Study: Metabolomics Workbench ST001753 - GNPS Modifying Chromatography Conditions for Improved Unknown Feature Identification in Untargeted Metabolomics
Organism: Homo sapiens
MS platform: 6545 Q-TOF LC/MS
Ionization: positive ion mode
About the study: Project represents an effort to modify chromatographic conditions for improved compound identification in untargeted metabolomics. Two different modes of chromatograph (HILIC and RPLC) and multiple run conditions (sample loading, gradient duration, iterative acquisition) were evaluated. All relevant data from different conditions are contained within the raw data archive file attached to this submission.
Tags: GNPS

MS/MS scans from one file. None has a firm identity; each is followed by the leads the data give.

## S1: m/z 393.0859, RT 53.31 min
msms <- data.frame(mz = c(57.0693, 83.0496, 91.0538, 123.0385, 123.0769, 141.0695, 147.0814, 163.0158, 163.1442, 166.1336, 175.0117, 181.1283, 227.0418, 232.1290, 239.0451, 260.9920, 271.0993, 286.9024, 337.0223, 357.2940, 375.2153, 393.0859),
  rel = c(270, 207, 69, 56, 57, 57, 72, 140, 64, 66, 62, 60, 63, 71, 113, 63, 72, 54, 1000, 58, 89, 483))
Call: Precursor loses C4H8 to 337.0223. By mass alone: 141.0695 C11H9+, 91.0538 C7H7+, 57.0693 C4H9+. No confident formula. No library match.

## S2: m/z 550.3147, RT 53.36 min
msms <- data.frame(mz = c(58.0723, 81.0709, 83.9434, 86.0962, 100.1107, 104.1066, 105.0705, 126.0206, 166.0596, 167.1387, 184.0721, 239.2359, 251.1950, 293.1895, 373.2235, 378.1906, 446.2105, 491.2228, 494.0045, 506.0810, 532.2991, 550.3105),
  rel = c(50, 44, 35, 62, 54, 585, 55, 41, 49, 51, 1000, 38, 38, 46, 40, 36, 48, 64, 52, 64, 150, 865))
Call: By mass alone: 105.0705 C8H9+, 104.1066 C5H14NO+, 100.1107 C6H14N+, 86.0962 C5H12N+. Commonly read as 104.1066 (choline), though other structures fit. No confident formula. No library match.

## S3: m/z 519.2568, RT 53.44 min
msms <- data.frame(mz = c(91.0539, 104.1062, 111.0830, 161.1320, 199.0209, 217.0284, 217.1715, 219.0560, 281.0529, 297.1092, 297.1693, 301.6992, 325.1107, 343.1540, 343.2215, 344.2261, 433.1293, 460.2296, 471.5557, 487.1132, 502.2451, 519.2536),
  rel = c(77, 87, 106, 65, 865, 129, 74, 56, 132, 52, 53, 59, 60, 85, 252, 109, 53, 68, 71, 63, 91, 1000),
  ion = c("C7H7+", NA, NA, "C12H17+", "C6H8NaO6+", NA, NA, NA, NA, "C16H18NaO4+", "C16H25O5+", NA, NA, NA, "C20H32NaO3+ (loss of C6H8O6)", NA, NA, NA, NA, NA, NA, "C26H40NaO9+ (precursor)"))
Call: Best ion formula, uncertain: C26H40NaO9+.

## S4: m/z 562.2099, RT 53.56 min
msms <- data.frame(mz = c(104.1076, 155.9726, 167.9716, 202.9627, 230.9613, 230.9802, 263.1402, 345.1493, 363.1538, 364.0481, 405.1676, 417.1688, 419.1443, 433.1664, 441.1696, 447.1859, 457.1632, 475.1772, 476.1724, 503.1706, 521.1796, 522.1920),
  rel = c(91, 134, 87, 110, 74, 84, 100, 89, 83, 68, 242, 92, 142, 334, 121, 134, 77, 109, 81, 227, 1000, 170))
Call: Precursor loses C5H7NO3 to 433.1664. By mass alone: 104.1076 C5H14NO+. No confident formula. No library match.

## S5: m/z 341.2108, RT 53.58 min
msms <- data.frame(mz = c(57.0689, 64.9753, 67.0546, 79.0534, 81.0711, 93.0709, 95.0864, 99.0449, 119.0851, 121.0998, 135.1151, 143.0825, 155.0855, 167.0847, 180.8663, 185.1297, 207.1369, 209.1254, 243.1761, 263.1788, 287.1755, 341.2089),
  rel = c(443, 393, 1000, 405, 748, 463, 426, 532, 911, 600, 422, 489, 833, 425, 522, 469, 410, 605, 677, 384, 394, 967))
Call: The ion is C22H29O3+.

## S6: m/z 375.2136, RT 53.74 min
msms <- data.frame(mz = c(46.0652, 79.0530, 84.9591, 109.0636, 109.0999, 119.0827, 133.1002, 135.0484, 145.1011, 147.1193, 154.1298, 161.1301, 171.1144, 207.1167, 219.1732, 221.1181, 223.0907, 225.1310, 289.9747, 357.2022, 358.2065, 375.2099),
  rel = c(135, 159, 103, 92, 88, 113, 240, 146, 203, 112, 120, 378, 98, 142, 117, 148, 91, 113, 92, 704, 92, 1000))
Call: Precursor loses H2O to 357.2022. By mass alone: 145.1011 C11H13+, 46.0652 C2H8N+. No confident formula. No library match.

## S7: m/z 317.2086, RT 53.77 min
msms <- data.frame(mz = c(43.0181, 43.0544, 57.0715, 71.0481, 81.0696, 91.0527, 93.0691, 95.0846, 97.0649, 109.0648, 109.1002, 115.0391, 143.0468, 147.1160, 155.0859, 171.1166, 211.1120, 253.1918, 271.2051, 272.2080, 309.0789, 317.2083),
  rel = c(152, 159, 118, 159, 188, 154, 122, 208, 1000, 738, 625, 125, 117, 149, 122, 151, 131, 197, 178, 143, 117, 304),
  ion = c("C2H3O+", "C3H7+", NA, "C4H7O+", "C6H9+", NA, "C7H9+", "C7H11+", "C6H9O+", "C7H9O+", "C8H13+", "C5H7O3+", NA, "C11H15+ (loss of C9H14O3)", "C12H11+ (loss of C8H18O3)", "C13H15+ (loss of C7H14O3)", NA, NA, "C19H27O+ (loss of CH2O2)", NA, NA, "C20H29O3+ (precursor)"))
Call: Ion C20H29O3+, likely [M+H]+ of C20H28O3; structure open.
Structure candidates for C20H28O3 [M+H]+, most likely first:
CC12CCC(=O)C=C1CCC1C2CCC2(C)C(C(=O)O)CCC12, p=20%
Gestronol, CC(=O)C1(O)CCC2C3CCC4=CC(=O)CCC4C3CCC21C, p=6%
CC1CC2=CC(=O)CCC2(C)C2CCC3C(OC=O)CCC3C12, p=4%
CC1OC(=O)CC2C3CCC4=CC(=O)CCC4(C)C3CCC12C, p=4%
other, p=66%

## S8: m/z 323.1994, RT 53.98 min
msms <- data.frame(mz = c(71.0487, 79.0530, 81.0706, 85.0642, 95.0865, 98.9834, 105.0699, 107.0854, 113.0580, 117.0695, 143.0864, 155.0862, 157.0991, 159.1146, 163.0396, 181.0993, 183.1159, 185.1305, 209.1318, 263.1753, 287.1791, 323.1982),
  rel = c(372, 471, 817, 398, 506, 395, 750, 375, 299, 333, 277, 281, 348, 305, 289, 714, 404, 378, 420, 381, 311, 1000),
  ion = c("C4H7O+", "C6H7+", "C6H9+", "C5H9O+", "C7H11+", NA, "C8H9+", "C8H11+", NA, "C9H9+", "C11H11+ (loss of C11H16O2)", "C12H11+ (loss of C10H16O2)", NA, NA, NA, NA, "C14H15+ (loss of C8H12O2)", NA, "C16H17+ (loss of C6H10O2)", NA, "C22H23+ (loss of 2 H2O)", "C22H27O2+ (precursor)"))
Call: Best ion formula, uncertain: C22H27O2+.

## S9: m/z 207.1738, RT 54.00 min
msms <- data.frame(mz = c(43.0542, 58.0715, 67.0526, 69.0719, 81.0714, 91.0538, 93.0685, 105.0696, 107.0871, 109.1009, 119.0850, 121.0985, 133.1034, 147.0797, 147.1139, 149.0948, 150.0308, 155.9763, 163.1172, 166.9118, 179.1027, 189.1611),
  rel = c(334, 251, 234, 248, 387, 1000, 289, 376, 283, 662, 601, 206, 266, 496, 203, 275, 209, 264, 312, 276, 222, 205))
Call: The ion is C14H23O+. Some main peaks are unassigned, so the spectrum may be mixed.

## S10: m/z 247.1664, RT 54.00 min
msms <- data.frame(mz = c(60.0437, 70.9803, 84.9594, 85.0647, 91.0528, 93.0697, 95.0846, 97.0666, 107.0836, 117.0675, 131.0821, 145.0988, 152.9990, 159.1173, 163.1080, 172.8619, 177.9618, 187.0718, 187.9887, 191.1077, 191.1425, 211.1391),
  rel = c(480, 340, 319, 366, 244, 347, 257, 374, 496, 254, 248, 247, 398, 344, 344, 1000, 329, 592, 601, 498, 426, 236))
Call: By mass alone: 93.0697 C7H9+, 60.0437 C2H6NO+. No confident formula. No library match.

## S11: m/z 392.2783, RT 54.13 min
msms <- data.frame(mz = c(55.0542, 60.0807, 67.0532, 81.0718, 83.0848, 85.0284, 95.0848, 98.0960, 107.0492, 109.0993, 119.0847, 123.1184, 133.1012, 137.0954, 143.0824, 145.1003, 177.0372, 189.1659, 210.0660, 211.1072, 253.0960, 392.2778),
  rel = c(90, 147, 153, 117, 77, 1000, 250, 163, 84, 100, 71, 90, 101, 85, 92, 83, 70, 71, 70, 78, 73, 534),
  ion = c("C4H7+", "C3H10N+", "C5H7+", NA, "C6H11+", "C4H5O2+", "C7H11+", "C6H12N+", "C7H7O+", NA, "C9H11+", NA, "C10H13+", "C9H13O+", NA, "C11H13+", NA, NA, NA, NA, NA, "C23H38NO4+ (precursor)"))
Call: A weak lead: CAR 16:4, C23H37NO4, [M+H]+.

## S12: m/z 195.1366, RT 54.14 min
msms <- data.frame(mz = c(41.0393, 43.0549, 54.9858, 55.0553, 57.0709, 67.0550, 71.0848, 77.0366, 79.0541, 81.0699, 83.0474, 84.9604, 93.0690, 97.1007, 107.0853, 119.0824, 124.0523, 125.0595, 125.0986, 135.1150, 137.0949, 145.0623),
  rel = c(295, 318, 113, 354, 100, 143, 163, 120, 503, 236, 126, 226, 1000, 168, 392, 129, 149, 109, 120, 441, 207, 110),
  ion = c("C3H5+ (loss of C9H14O2)", "C3H7+ (loss of C9H12O2)", NA, "C4H7+ (loss of C8H12O2)", "C4H9+ (loss of C8H10O2)", "C5H7+ (loss of C7H12O2)", "C5H11+ (loss of C7H8O2)", NA, "C6H7+ (loss of C6H12O2)", "C6H9+ (loss of C6H10O2)", NA, NA, "C7H9+ (loss of C5H10O2)", "C7H13+ (loss of C5H6O2)", "C8H11+ (loss of C4H8O2)", NA, NA, "C7H9O2+ (loss of C5H10)", NA, NA, "C9H13O+ (loss of C3H6O)", NA))
Call: Ion C12H19O2+, likely [M+H]+ of C12H18O2; structure open.
Structure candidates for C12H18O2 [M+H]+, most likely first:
Myrtenyl acetate, CC(=O)OCC1=CCC2CC1C2(C)C, p=16%
C=C(C)C1CC=C(C)C(OC(C)=O)C1, p=6%
other, p=78%

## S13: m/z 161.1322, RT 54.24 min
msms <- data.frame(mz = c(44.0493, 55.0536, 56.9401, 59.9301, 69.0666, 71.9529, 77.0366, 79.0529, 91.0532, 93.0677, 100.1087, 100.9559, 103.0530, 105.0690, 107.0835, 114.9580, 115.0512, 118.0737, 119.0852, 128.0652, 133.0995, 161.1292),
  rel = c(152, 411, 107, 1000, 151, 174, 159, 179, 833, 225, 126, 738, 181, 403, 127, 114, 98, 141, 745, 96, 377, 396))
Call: Best ion formula, uncertain: C12H17+. Some main peaks are unassigned, so the spectrum may be mixed.

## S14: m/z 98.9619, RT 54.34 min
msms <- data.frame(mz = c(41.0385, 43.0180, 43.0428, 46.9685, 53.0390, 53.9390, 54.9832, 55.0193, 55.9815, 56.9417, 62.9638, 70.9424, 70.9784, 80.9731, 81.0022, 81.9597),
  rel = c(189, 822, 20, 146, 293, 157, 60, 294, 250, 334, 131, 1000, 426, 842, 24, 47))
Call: Likely inorganic or metal-containing ion. This scan alone may not settle the call.

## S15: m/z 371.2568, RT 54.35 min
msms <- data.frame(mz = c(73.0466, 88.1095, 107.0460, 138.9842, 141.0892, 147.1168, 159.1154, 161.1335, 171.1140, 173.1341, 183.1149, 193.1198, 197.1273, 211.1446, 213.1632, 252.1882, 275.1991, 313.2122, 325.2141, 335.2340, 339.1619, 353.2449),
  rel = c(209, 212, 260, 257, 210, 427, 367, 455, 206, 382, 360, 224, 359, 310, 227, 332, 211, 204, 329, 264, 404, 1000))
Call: The ion is C24H35O3+.

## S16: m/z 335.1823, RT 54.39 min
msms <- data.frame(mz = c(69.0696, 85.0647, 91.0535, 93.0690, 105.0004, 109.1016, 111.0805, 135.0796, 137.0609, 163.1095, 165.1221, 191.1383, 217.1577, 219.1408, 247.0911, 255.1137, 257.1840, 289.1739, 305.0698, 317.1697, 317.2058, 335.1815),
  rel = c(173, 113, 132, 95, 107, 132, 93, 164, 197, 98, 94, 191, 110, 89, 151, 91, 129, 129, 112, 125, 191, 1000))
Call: Best ion formula, uncertain: C19H27O5+. The call may need more than this one scan.

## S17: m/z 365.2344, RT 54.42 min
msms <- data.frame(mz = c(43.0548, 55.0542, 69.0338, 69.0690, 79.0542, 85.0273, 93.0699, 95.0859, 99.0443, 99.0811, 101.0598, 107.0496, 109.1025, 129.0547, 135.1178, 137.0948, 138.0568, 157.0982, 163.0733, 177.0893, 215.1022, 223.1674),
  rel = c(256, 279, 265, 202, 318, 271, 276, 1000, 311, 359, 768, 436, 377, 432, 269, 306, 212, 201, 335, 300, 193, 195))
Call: By mass alone: 135.1178 C10H15+, 107.0496 C7H7O+, 99.0811 C6H11O+, 95.0859 C7H11+, 93.0699 C7H9+, 79.0542 C6H7+, 69.0690 C5H9+, 55.0542 C4H7+, 43.0548 C3H7+. Ranked ion formulas (unconfirmed): C18H37O5S+, score 0.30; C21H33O5+, score 0.15. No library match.

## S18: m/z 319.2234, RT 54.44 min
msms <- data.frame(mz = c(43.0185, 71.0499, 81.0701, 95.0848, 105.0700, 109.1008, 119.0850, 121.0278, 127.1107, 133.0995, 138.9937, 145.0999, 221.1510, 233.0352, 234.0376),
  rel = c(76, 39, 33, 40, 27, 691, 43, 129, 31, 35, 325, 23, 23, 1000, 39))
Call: By mass alone: 109.1008 C8H13+, 43.0185 C2H3O+. No confident formula. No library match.

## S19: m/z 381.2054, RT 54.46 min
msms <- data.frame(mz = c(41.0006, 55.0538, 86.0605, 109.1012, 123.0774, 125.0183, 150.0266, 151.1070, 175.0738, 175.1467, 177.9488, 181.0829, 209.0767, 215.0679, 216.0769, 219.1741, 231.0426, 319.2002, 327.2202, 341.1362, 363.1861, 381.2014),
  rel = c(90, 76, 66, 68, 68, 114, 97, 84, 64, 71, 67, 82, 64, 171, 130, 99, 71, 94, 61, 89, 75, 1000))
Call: By mass alone: 151.1070 C5H15N2O3+, 109.1012 C8H13+, 86.0605 C4H8NO+, 55.0538 C4H7+. No confident formula. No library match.

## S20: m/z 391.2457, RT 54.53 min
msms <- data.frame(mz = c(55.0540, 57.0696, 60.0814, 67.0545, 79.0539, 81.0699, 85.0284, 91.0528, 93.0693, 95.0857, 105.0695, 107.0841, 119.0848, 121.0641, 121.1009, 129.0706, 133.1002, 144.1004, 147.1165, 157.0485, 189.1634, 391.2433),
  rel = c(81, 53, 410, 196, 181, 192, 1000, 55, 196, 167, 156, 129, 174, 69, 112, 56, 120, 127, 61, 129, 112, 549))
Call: By mass alone: 147.1165 C11H15+, 129.0706 C10H9+, 121.1009 C9H13+, 105.0695 C8H9+, 95.0857 C7H11+, 93.0693 C7H9+, 85.0284 C4H5O2+, 81.0699 C6H9+, 79.0539 C6H7+, 67.0545 C5H7+, 60.0814 C3H10N+, 57.0696 C4H9+, 55.0540 C4H7+. Commonly read as 85.0284 (the acylcarnitine marker), though other structures fit. No confident formula. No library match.

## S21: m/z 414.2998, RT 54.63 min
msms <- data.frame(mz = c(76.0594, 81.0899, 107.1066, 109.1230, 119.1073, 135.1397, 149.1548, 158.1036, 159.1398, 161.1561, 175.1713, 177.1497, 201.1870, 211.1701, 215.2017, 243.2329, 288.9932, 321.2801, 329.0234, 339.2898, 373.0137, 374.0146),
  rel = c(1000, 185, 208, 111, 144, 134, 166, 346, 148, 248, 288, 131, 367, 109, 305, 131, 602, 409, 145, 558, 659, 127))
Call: By mass alone: 119.1073 C6H15O2+. No confident formula. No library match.

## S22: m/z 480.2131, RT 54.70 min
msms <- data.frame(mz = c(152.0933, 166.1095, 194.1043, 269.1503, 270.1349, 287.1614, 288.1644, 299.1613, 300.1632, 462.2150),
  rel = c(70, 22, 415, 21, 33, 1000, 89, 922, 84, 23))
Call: Ion C26H30N3O6+, likely [M+H]+ of C26H29N3O6; structure open. Likely class: Tetrapyrroles and derivatives. This scan alone may not settle the call.
Structure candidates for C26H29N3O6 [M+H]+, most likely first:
C=CC1=C(C)C(=Cc2[nH]c(Cc3[nH]c(C=O)c(C)c3CCC(=O)O)c(CCC(=O)O)c2C)NC1=O, p=18%
C=CC1=C(C)C(=O)NC1=Cc1[nH]c(Cc2[nH]c(C=O)c(C)c2CCC(=O)O)c(CCC(=O)O)c1C, p=15%
other, p=67%
